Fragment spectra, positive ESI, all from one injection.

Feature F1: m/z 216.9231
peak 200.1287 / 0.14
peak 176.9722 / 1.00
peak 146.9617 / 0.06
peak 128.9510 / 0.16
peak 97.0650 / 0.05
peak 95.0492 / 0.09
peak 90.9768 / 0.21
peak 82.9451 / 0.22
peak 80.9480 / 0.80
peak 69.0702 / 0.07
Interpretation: Reads as inorganic or metal-containing ion. Confidence 0.80. Elutes at 4.7 min.

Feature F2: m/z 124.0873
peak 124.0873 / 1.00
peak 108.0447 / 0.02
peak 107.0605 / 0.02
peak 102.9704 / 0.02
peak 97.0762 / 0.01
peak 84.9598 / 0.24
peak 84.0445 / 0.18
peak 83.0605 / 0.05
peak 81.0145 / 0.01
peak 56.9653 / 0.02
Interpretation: Tentative composition C6H10N3+. The call may need more than this one scan. Elutes at 4.8 min.

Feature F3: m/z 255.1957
peak 237.1851 / 0.70 C15H25O2+
peak 201.1644 / 0.34 C15H21+
peak 167.0857 / 1.00
peak 161.1326 / 0.25 C12H17+
peak 121.1014 / 0.36 C9H13+
peak 109.1014 / 0.35 C8H13+
peak 95.0856 / 0.50 C7H11+
peak 83.0856 / 0.32 C6H11+
peak 81.0701 / 0.44 C6H9+
peak 69.0702 / 0.32 C5H9+
Interpretation: Composition C15H27O3+; not identified further. Confidence 1.00. Elutes at 4.8 min.

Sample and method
Species: Homo sapiens
Acquired on: Q Exactive
Study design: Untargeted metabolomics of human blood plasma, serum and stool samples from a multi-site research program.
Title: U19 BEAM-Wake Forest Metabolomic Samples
